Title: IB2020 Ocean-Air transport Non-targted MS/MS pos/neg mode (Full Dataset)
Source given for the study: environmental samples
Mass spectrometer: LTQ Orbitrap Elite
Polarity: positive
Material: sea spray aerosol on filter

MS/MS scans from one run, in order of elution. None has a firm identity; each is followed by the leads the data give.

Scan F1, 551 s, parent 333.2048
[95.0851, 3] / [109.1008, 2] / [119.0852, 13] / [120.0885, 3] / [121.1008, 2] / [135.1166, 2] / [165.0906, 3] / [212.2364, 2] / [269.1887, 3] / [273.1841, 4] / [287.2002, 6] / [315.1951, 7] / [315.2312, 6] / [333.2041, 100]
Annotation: Likely formula C20H28O4 ([M+H]+, ion C20H29O4+). Estimated probability 0.84.
Annotated peaks: 333.2041: C20H29O4+ precursor; 315.1951: C20H27O3+; 287.2002: C19H27O2+; 273.1841: C18H25O2+; 269.1887: C19H25O+; 165.0906: C10H13O2+; 135.1166: C10H15+; 121.1008: C9H13+; 119.0852: C9H11+; 109.1008: C8H13+; 95.0851: C7H11+
Candidates for C20H28O4 [M+H]+, with the chance of each: Gibberellin A12, C=C1CC23CC1CCC2C1(C)CCCC(C)(C(=O)O)C1C3C(=O)O, p=0.27; something else, p=0.73

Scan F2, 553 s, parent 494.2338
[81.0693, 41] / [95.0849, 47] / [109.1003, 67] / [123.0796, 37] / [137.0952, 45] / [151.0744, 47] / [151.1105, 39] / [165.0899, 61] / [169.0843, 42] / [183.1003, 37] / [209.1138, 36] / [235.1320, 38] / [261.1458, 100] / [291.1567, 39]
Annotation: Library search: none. No formula scored well. Low-mass fragments fit 123.0796 C8H11O+, 95.0849 C7H11+, 81.0693 C6H9+.

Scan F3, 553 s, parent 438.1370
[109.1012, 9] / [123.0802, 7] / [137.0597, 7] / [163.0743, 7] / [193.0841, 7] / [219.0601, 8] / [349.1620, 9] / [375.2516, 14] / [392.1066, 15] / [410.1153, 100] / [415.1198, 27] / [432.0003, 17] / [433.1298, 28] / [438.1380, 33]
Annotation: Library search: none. No formula scored well. Low-mass fragments fit 137.0597 C8H9O2+, 123.0802 C8H11O+, 109.1012 C8H13+.

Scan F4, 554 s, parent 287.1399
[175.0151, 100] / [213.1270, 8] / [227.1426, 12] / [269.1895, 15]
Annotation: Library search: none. Formula candidates: C14H24O4P+ (44% of fragment height); C19H20NaO+ (68% of fragment height). Top candidate: [M+H]+ of C14H23O4P.

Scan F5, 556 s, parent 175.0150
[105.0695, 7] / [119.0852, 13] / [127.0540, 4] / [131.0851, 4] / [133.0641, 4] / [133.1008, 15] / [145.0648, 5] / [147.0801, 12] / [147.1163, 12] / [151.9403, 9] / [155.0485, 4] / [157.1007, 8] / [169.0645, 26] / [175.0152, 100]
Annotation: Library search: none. No formula scored well.

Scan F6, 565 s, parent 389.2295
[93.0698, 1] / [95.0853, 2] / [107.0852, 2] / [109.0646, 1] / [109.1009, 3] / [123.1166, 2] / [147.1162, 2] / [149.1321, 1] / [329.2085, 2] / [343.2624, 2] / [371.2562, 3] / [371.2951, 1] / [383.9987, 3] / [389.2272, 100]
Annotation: Tentative composition C21H34NaO5+. A better scan would help confirm this. Estimated probability 0.82.
Annotated peaks: 389.2272: C21H34NaO5+ precursor; 329.2085: C19H30NaO3+; 149.1321: C11H17+; 147.1162: C11H15+; 123.1166: C9H15+; 109.1009: C8H13+; 109.0646: C7H9O+; 107.0852: C8H11+; 95.0853: C7H11+; 93.0698: C7H9+

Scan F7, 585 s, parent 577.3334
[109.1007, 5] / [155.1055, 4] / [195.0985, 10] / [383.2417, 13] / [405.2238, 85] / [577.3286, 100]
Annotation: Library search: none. No formula scored well. Low-mass fragments fit 109.1007 C8H13+.

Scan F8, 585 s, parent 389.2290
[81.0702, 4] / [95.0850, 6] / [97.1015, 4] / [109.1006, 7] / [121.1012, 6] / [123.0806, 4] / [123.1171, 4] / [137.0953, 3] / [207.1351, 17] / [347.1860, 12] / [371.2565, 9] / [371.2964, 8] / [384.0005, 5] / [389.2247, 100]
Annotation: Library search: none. No formula scored well. Low-mass fragments fit 137.0953 C9H13O+, 121.1012 C9H13+, 109.1006 C8H13+, 95.0850 C7H11+.
